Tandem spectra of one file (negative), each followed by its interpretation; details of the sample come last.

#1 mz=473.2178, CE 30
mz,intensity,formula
59.014,999,C2H3O2-
78.919,127,
87.009,239,C3H3O3-
286.920,106,
318.096,107,
430.313,119,
Annotation: Best ion formula, uncertain: C26H33O8-. The spectrum may be mixed. Observed at 1.8 min.

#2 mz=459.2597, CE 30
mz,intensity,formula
59.014,999,C2H3O2-
70.042,220,
97.066,320,C6H9O-
116.064,247,C9H8-•
119.072,249,C5H11O3-
373.760,241,
Annotation: Best ion formula, uncertain: C23H39O9-. This scan alone may not settle the call. The spectrum may be mixed. Observed at 1.8 min.

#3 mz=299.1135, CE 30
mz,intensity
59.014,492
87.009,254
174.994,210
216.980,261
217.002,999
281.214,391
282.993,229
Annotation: Ion formula C14H19O7-; adduct and structure open. Another ion of the same compound would help confirm this. The spectrum may be mixed. Observed at 1.8 min.

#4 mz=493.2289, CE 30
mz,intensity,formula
57.035,358,C3H5O-
59.014,999,C2H3O2-
61.989,424,
69.905,278,
313.284,322,
Annotation: Best ion formula, uncertain: C22H37O12-. Another ion of the same compound would help confirm this. The spectrum may be mixed. Observed at 1.8 min.

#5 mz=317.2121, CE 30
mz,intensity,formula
59.014,999,C2H3O2-
71.050,152,C4H7O-
87.009,258,C3H3O3-
97.066,221,C6H9O-
99.045,454,C5H7O2-
234.976,190,
235.975,264,
317.211,608,precursor
Annotation: Best ion formula, uncertain: C20H29O3-. The spectrum may be mixed. Observed at 1.8 min.

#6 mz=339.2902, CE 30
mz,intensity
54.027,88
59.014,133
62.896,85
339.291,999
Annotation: Best ion formula, uncertain: C21H39O3-. The spectrum may be mixed. Observed at 1.8 min.

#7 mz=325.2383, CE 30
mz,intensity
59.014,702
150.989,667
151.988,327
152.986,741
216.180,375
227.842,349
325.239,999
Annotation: Best ion formula, uncertain: C19H33O4-. This scan alone may not settle the call. The spectrum may be mixed. Observed at 1.8 min.

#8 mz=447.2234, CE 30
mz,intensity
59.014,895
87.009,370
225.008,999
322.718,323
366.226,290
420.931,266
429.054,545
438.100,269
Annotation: Best ion formula, uncertain: C21H35O10-. Much of the strong signal is not assigned to this ion. The spectrum may be mixed. Observed at 1.8 min.

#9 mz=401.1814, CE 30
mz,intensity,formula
59.014,999,C2H3O2-
91.057,246,
245.100,245,
250.160,262,
Annotation: Best ion formula, uncertain: C19H29O9-. The spectrum may be mixed. Observed at 1.8 min.

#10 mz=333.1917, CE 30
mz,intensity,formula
59.014,999,C2H3O2-
59.959,118,
87.009,288,C3H3O3-
113.061,225,C6H9O2-
143.072,163,C7H11O3- loss of C9H18O4
258.171,141,
Annotation: Best ion formula, uncertain: C16H29O7-. This scan alone may not settle the call. The spectrum may be mixed. Observed at 1.8 min.

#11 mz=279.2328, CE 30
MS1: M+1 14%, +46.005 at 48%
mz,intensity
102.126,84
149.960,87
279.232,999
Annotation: Best ion formula, uncertain: C18H31O2-. May be an in-source fragment. Observed at 1.8 min.

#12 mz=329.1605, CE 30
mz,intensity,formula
59.014,999,C2H3O2-
87.009,433,C3H3O3-
97.066,252,C6H9O-
143.072,381,C7H11O3- loss of C9H14O4
329.162,986,precursor
Annotation: Ion formula C16H25O7-; adduct and structure open. This scan alone may not settle the call. The spectrum may be mixed. Observed at 1.8 min.

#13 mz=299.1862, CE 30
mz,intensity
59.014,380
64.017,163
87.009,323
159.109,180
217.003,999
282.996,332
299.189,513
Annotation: Unassigned. The spectrum may be mixed. Observed at 1.8 min.

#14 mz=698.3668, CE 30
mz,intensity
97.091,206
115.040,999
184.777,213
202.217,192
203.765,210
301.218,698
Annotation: Ranked ion formulas (unconfirmed): C35H57NO11P- (62% of fragment height). Observed at 1.8 min.

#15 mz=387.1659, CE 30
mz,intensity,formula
59.014,999,C2H3O2-
87.009,323,C3H3O3-
128.040,229,
141.018,272,
143.072,399,C7H11O3-
Annotation: Best ion formula, uncertain: C18H27O9-. The spectrum may be mixed. Observed at 1.8 min.

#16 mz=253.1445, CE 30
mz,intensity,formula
129.037,252,
171.140,820,C10H19O2- loss of C4H2O2
209.155,999,C13H21O2- loss of CO2
Annotation: Likely formula C14H22O4 ([M-H]-, ion C14H21O4-). The spectrum may be mixed. Observed at 1.8 min.
Candidates for C14H22O4 [M-H]-, with the chance of each: C=C1C(=O)OC(CCCCCCCC)C1C(=O)O, p=0.26; 4-methyl-2-octyl-5-oxo-2H-furan-3-carboxylic acid, CCCCCCCCC1OC(=O)C(C)=C1C(=O)O, p=0.04; other, p=0.70

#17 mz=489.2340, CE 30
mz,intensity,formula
59.014,999,C2H3O2-
87.009,803,C3H3O3-
97.066,424,C6H9O-
283.111,705,
Annotation: Best ion formula, uncertain: C23H37O11-. Another ion of the same compound would help confirm this. The spectrum may be mixed. Observed at 1.8 min.

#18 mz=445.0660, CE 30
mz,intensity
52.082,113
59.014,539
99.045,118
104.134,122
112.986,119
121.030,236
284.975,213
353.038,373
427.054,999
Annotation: Likely metal adduct ion. The spectrum may be mixed. Observed at 1.8 min.

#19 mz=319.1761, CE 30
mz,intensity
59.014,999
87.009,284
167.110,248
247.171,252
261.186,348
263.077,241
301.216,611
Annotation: Best ion formula, uncertain: C15H27O7-. This scan alone may not settle the call. The spectrum may be mixed. Observed at 1.8 min.

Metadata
Sample origin: Caenorhabditis elegans
Mass spectrometer: Thermo Orbitrap ID-X Tribrid
Sample: method: negative mode lipidomics, C18; material: whole worms (day 1 adults); genotype: wild type; medium: NGM plates with OP50, 51 mM NaCl; time: day 1 adult; sample source: C.Elegans tissue
Data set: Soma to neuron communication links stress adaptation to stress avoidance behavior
